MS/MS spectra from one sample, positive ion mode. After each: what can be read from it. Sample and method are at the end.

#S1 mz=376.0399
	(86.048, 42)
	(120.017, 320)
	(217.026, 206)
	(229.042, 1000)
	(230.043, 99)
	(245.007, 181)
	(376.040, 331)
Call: Tentative formulas, best first: C16H11FN3O5S+, score 0.46. RT 2.6 min.

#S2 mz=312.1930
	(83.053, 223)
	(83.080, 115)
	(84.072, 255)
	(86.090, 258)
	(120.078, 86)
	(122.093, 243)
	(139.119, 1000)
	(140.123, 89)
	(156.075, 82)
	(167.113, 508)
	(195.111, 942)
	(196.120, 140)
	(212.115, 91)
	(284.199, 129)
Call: Precursor loses CO to 284.199. RT 2.0 min.

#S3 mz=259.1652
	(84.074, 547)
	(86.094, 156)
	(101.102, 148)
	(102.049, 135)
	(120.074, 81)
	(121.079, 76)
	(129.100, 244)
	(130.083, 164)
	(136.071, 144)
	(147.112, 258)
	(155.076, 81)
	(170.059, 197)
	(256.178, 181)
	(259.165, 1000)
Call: Best ion formula, uncertain: C12H23N2O4+. This scan alone may not settle the call. RT 1.8 min.

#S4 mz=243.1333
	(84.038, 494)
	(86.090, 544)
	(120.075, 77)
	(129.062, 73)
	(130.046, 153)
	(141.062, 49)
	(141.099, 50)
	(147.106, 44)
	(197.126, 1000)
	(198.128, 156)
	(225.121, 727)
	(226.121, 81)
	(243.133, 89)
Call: Ion C11H19N2O4+, likely [M+H]+ of C11H18N2O4; structure open. This scan alone may not settle the call. RT 1.9 min.
Annotated peaks: 197.126 C10H17N2O2+ loss of CH2O2; 225.121 C11H17N2O3+ loss of H2O; 243.133 C11H19N2O4+ (precursor)

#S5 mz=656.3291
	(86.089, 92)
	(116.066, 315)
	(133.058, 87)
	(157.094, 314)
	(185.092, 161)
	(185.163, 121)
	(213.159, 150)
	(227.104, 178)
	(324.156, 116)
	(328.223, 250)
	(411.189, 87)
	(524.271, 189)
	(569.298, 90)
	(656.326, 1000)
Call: Best ion formula, uncertain: C28H46N7O11+. This scan alone may not settle the call. RT 2.0 min.
Candidates for C28H45N7O11 [M+H]+, with the chance of each: CCC(C)C(NC(=O)C(CCC(=O)O)NC(=O)C1CCCN1C(=O)C1CCCN1C(=O)C(N)CO)C(=O)NC(CC(N)=O)C(=O)O: 11%; other: 89%
Annotated peaks: 185.092 C8H13N2O3+; 213.159 C11H21N2O2+; 227.104 C11H11N6+; 411.189 C18H27N4O7+; 524.271 C24H38N5O8+ loss of C4H8N2O3; 656.326 C28H46N7O11+ (precursor)

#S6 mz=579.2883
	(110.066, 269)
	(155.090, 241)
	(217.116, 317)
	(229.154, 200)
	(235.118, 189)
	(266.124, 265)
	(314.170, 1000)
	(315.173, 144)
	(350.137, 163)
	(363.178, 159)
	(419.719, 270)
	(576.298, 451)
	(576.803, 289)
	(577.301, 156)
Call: Ion C25H39N8O8+, likely [M+H]+ of C25H38N8O8; structure open. RT 2.1 min.
Annotated peaks: 229.154 C11H21N2O3+; 350.137 C18H22O7+•

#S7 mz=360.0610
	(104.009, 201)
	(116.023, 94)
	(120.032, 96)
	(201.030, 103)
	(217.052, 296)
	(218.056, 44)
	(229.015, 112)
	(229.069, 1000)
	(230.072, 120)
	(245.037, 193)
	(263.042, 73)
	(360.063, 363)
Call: No confident match or formula. RT 2.3 min.

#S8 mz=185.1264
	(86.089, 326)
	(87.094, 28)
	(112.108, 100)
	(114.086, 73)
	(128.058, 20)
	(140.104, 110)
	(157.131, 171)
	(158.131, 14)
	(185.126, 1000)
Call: Precursor loses CO to 157.131, CH3NO to 140.104. RT 1.9 min.

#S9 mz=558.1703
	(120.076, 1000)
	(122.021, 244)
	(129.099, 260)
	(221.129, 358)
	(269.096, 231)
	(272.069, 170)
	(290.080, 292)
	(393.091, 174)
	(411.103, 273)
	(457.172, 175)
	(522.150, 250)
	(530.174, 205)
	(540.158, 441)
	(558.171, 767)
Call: Ion C22H32N5O8S2+, likely [M+H]+ of C22H31N5O8S2; structure open. RT 2.0 min.
Annotated peaks: 120.076 C3H10N3O2+; 221.129 C12H17N2O2+; 522.150 C22H28N5O6S2+ loss of 2 H2O; 530.174 C21H32N5O7S2+ loss of CO; 540.158 C22H30N5O7S2+ loss of H2O; 558.171 C22H32N5O8S2+ (precursor)

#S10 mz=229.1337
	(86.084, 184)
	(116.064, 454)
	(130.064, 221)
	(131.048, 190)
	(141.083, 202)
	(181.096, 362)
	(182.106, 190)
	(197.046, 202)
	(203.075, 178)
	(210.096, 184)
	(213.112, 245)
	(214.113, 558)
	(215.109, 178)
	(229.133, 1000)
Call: Best ion formula, uncertain: C14H17N2O+. RT 3.2 min.

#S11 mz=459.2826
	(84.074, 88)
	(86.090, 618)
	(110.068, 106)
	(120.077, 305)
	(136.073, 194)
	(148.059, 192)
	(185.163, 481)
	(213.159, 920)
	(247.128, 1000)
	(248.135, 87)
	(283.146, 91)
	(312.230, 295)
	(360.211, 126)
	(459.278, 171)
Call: Best ion formula, uncertain: C21H39N4O7+. RT 2.1 min.
Annotated peaks: 120.077 C3H10N3O2+; 185.163 C10H21N2O+; 213.159 C11H21N2O2+; 247.128 C10H19N2O5+; 360.211 C16H30N3O6+ loss of C5H9NO; 459.278 C21H39N4O7+ (precursor)

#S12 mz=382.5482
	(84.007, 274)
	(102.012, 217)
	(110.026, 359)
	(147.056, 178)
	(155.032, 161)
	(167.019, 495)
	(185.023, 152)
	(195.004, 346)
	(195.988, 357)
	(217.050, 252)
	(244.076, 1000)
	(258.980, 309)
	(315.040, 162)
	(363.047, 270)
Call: Fragments with one fitting formula: 84.007 C3H2NO2+. RT 2.2 min.

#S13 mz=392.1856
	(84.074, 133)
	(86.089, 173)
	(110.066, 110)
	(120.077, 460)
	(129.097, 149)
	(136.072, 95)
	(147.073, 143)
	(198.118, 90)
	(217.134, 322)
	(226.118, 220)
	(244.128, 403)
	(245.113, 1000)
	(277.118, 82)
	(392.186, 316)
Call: Tentative formulas, best first: C16H30N3O6S+, score 0.08. RT 1.8 min.

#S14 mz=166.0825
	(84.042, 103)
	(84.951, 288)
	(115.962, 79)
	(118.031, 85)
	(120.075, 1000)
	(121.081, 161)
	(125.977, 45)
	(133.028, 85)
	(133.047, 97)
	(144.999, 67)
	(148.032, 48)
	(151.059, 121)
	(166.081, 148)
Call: Tentative formulas, best first: C4H12N3O4+, score 0.20. RT 3.4 min.

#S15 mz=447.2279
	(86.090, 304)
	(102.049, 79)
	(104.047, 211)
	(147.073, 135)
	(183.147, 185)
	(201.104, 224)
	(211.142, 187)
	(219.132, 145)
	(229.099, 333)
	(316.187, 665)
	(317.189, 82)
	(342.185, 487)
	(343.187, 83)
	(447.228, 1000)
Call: Best ion formula, uncertain: C19H35N4O6S+. RT 2.1 min.
Annotated peaks: 201.104 C9H17N2OS+; 211.142 C11H19N2O2+; 219.132 C9H19N2O4+; 229.099 C10H17N2O2S+; 316.187 C14H26N3O5+ loss of C5H9NOS; 342.185 C16H28N3O3S+ loss of C3H7NO3; 447.228 C19H35N4O6S+ (precursor)

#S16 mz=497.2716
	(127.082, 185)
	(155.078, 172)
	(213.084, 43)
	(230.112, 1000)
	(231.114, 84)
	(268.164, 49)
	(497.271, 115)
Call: Tentatively CCC(C)C(NC(=O)C1CCCN1C(=O)CN)C(=O)N1CCCC1C(=O)NC(CC(N)=O)C(=O)O or a related isomer (C22H36N6O7, [M+H]+). Likely class: Polypeptides. RT 1.9 min.
Candidates for C22H36N6O7 [M+H]+, with the chance of each: CCC(C)C(NC(=O)C1CCCN1C(=O)CN)C(=O)N1CCCC1C(=O)NC(CC(N)=O)C(=O)O: 30%; CC(C)CC(NC(=O)C1CCCN1C(=O)CN)C(=O)N1CCCC1C(=O)NC(CC(N)=O)C(=O)O (in silico): 10%; other: 60%
Annotated peaks: 230.112 C9H16N3O4+; 268.164 C13H22N3O3+; 497.271 C22H37N6O7+ (precursor)

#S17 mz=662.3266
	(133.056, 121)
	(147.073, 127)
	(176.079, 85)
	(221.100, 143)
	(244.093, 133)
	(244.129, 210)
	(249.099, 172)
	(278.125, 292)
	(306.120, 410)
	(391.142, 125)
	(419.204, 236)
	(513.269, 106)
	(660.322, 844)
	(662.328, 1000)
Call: Ion C27H46N7O12+, likely [M+H]+ of C27H45N7O12; structure open. What was isolated is the M+2 isotope of that ion. RT 1.9 min.

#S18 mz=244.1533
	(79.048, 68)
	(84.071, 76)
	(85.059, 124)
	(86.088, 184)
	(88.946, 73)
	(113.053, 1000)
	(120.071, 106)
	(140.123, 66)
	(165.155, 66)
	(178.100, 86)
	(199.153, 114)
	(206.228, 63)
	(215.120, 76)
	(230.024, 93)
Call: Best ion formula, uncertain: C12H22NO4+. This scan alone may not settle the call. Much of the strong signal is not assigned to this ion. RT 3.4 min.

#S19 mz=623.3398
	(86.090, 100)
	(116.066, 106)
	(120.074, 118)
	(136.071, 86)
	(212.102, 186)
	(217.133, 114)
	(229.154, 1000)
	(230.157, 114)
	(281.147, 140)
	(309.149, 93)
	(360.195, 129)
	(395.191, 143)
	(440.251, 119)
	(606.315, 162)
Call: Ion C29H47N6O9+, likely [M+H]+ of C29H46N6O9; structure open. RT 2.9 min.
Annotated peaks: 136.071 C3H10N3O3+; 212.102 C9H14N3O3+; 217.133 C13H17N2O+; 229.154 C11H21N2O3+; 360.195 C12H30N3O9+; 395.191 C18H27N4O6+; 606.315 C29H44N5O9+ loss of NH3

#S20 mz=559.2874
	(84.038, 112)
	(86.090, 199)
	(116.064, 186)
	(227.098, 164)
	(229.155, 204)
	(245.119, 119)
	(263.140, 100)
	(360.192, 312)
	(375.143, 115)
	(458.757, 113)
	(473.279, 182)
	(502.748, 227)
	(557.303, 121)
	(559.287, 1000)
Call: Not annotated. RT 3.1 min.

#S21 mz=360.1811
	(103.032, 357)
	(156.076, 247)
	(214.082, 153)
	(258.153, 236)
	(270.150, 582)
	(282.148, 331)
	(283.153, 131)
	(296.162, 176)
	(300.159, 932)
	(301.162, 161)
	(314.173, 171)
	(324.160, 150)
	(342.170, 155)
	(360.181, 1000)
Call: Ion C20H26NO5+, likely [M+H]+ of C20H25NO5; structure open. RT 3.2 min.
Annotated peaks: 214.082 C10H14O5+•; 270.150 C17H20NO2+ loss of C3H6O3; 282.148 C18H20NO2+ loss of C2H6O3; 296.162 C19H22NO2+ loss of CH2O2 + H2O; 300.159 C18H22NO3+ loss of C2H4O2; 314.173 C19H24NO3+ loss of CH2O2; 324.160 C20H22NO3+ loss of 2 H2O; 342.170 C20H24NO4+ loss of H2O; 360.181 C20H26NO5+ (precursor)

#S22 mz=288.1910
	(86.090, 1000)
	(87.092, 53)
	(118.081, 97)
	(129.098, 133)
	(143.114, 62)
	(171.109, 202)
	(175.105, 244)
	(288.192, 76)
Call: Best ion formula, uncertain: C13H26N3O4+. This scan alone may not settle the call. Much of the strong signal is not assigned to this ion. RT 1.9 min.

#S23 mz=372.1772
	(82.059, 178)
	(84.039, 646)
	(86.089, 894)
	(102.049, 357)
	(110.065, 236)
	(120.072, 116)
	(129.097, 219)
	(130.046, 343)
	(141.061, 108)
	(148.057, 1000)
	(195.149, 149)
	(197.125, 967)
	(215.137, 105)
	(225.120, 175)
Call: Best ion formula, uncertain: C16H26N3O7+. Much of the strong signal is not assigned to this ion. RT 2.1 min.

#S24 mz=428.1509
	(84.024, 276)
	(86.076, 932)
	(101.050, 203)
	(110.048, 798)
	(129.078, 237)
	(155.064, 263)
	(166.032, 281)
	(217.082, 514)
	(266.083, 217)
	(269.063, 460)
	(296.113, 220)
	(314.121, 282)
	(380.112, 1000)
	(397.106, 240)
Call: Precursor loses CH5N to 397.106. RT 2.3 min.

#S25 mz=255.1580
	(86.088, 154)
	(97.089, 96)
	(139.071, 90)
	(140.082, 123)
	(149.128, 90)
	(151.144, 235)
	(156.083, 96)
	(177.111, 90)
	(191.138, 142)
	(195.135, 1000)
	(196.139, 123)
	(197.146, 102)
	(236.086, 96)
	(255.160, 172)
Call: Best ion formula, uncertain: C14H23O4+. This scan alone may not settle the call. Much of the strong signal is not assigned to this ion. RT 3.4 min.

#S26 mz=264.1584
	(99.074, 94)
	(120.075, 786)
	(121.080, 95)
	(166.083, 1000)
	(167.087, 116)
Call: Composition C15H22NO3+; not identified further. This scan alone may not settle the call. Much of the strong signal is not assigned to this ion. RT 3.2 min.

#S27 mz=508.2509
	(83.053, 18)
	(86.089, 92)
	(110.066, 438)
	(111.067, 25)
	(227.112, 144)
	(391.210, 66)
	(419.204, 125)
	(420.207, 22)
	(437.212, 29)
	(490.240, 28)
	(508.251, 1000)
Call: Best ion formula, uncertain: C22H34N7O7+. This scan alone may not settle the call. RT 1.9 min.

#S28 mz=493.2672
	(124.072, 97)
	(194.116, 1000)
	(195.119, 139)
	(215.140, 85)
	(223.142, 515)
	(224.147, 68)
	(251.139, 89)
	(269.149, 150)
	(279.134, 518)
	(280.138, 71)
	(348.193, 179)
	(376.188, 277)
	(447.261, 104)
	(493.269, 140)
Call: Ion C24H37N4O7+, likely [M+H]+ of C24H36N4O7; structure open. RT 3.0 min.
Annotated peaks: 194.116 C11H16NO2+; 215.140 C10H19N2O3+; 223.142 C12H19N2O2+; 251.139 C13H19N2O3+; 269.149 C13H21N2O4+; 279.134 C14H19N2O4+; 447.261 C23H35N4O5+ loss of CH2O2; 493.269 C24H37N4O7+ (precursor)

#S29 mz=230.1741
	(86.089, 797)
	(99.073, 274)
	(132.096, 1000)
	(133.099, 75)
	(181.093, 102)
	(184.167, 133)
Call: Composition C12H24NO3+; not identified further. This scan alone may not settle the call. Much of the strong signal is not assigned to this ion. RT 3.2 min.

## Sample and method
Species named by the depositors: Homo sapiens
Instrument: maXis
Medium: tryptic soy broth
Material: culture supernatant
Extract: SPE, 100% methanol elution
Setting: aerobic
Strain: Staphylococcus epidermidis NIHLM067
Method: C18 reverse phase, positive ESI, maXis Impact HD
Study: HMP cultures full set
Keywords: bacteria, cultures, gut
Accession: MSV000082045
